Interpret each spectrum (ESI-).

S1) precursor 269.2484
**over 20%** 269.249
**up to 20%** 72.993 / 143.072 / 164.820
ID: Best ion formula, uncertain: C17H33O2-. The spectrum may be mixed. It comes off at 236 s. Energy setting: 30.

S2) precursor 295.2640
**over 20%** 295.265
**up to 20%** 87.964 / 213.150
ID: Best ion formula, uncertain: C19H35O2-. A better scan would help confirm this. It comes off at 236 s. Energy setting: 30.

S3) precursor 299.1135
**over 20%** 59.014 [C2H3O2-] / 87.009 [C3H3O3-] / 126.033 [C6H6O3-•] / 217.004
ID: Best ion formula, uncertain: C14H19O7-. Confidence 0.85. The spectrum may be mixed. It comes off at 236 s. Energy setting: 30.

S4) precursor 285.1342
**over 20%** 59.014 [C2H3O2-] / 67.012 / 87.009 [C3H3O3-]
ID: C14H21O6-; most likely C14H22O6 as [M-H]-. No structure assigned. Confidence 0.71. The spectrum may be mixed. It comes off at 236 s. Energy setting: 30.

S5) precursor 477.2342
**over 20%** 59.014 [C2H3O2-] / 97.066 [C6H9O-] / 113.060 [C6H9O2-] / 130.068 / 160.956
**up to 20%** 194.951
ID: Best ion formula, uncertain: C22H37O11-. Confidence 0.62. The spectrum may be mixed. It comes off at 237 s. Energy setting: 30.

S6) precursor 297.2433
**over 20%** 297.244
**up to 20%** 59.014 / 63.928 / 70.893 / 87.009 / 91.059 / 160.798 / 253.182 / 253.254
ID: Best ion formula, uncertain: C18H33O3-. It comes off at 237 s. Energy setting: 30.

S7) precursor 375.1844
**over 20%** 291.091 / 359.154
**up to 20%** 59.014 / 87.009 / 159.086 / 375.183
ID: Ranked ion formulas (unconfirmed): C18H31O6S- (78% of fragment height). It comes off at 237 s. Energy setting: 30.

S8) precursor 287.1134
**over 20%** 59.014 [C2H3O2-]
**up to 20%** 57.035 [C3H5O-] / 59.972 / 87.009 [C3H3O3-] / 99.045 [C5H7O2-] / 139.891 / 201.229 / 203.974 / 227.974 / 257.147 / 287.115 [C13H19O7- precursor]
ID: Best ion formula, uncertain: C13H19O7-. Confidence 0.56. It comes off at 238 s. Energy setting: 30.

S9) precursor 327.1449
**over 20%** 59.014 [C2H3O2-] / 73.030 [C3H5O2-] / 123.875 / 327.144 [C16H23O7- precursor]
ID: Best ion formula, uncertain: C16H23O7-. Confidence 0.81. The spectrum may be mixed. It comes off at 238 s. Energy setting: 30.

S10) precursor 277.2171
**over 20%** 59.014 [C2H3O2-] / 217.109 / 277.218 [C18H29O2- precursor]
ID: C18H29O2-; most likely C18H30O2 as [M-H]-. No structure assigned. Class: Fatty Acyls. A better scan would help confirm this. Confidence 0.92. The spectrum may be mixed. It comes off at 238 s. Energy setting: 30.

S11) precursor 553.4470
**over 20%** 59.014 [C2H3O2-] / 61.989 / 159.139 [C9H19O2-] / 187.811 / 381.337 [C24H45O3-] / 553.446 [C33H61O6- precursor]
ID: Best ion formula, uncertain: C33H61O6-. A better scan would help confirm this. Confidence 0.87. The spectrum may be mixed. It comes off at 238 s. Energy setting: 30.

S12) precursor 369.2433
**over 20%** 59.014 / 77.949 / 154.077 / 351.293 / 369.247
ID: Best ion formula, uncertain: C24H33O3-. A better scan would help confirm this. The spectrum may be mixed. It comes off at 238 s. Energy setting: 30.

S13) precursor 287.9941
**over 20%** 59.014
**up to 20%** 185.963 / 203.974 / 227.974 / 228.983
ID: Precursor loses C2H4O2 to 227.974. Ranked ion formulas (unconfirmed): C8H8N3O5P2- (89% of fragment height); C6H11NO8PS- (91% of fragment height). Top candidate: [M-H]- of C8H9N3O5P2. Assuming C8H8N3O5P2-: fragment formulas: 227.974 C6H4N3O3P2-, 203.974 C4H4N3O3P2-, 59.014 C2H3O2-. It comes off at 239 s. Energy setting: 30.

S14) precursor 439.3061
**over 20%** 59.014 [C2H3O2-] / 381.339
**up to 20%** 61.988 / 170.156 / 202.770 / 225.010
ID: Best ion formula, uncertain: C25H43O6-. A better scan would help confirm this. Confidence 0.71. The spectrum may be mixed. It comes off at 239 s. Energy setting: 30.

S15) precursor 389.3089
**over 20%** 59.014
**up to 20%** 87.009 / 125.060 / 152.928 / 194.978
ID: Best ion formula, uncertain: C21H42NO5-. What was isolated is the M+1 isotope of that ion. Confidence 0.85. The spectrum may be mixed. It comes off at 239 s. Energy setting: 30.

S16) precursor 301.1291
**over 20%** 59.014 [C2H3O2-] / 87.009 [C3H3O3-] / 301.127 [C14H21O7- precursor]
**up to 20%** 71.054 / 99.046 [C5H7O2-]
ID: Best ion formula, uncertain: C14H21O7-. Confidence 0.87. The spectrum may be mixed. It comes off at 239 s. Energy setting: 30.

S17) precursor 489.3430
**over 20%** 59.014 [C2H3O2-] / 87.009 [C3H3O3-]
**up to 20%** 76.070 / 143.071 [C7H11O3-] / 235.282 / 420.660
ID: Best ion formula, uncertain: C26H49O8-. A better scan would help confirm this. Confidence 0.78. The spectrum may be mixed. It comes off at 239 s. Energy setting: 30.

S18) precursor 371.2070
**over 20%** 59.014 [C2H3O2-] / 87.009 [C3H3O3-] / 353.270 / 371.209 [C19H31O7- precursor]
ID: The ion is C19H31O7-. A better scan would help confirm this. Confidence 0.91. The spectrum may be mixed. It comes off at 239 s. Energy setting: 30.

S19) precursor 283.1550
**over 20%** 82.951 / 83.050 [C5H7O-] / 99.045 [C5H7O2-] / 283.157 [C15H23O5- precursor]
ID: C15H23O5-; most likely C15H24O5 as [M-H]-. No structure assigned. Confidence 0.82. The spectrum may be mixed. It comes off at 240 s. Energy setting: 30.

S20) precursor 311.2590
**over 20%** 223.208 [C15H27O- (loss of C4H8O2)] / 311.260 [C19H35O3- precursor]
**up to 20%** 50.077
ID: The ion is C19H35O3-. A better scan would help confirm this. Confidence 0.96. The spectrum may be mixed. It comes off at 240 s. Energy setting: 30.

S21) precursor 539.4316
**over 20%** 59.014 [C2H3O2-] / 348.183 / 498.199
ID: Best ion formula, uncertain: C32H59O6-. A better scan would help confirm this. Confidence 0.78. It comes off at 240 s. Energy setting: 30.

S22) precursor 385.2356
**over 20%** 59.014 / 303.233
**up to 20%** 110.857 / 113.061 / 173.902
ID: No annotation. The spectrum may be mixed. It comes off at 240 s. Energy setting: 30.

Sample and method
Sample origin: Caenorhabditis elegans
Instrument: Thermo Orbitrap ID-X Tribrid
Medium: NGM plates with OP50, 51 mM NaCl
Material: whole worms (day 1 adults)
Method: negative mode lipidomics, C18
Time: day 1 adult
Genotype: wild type
Run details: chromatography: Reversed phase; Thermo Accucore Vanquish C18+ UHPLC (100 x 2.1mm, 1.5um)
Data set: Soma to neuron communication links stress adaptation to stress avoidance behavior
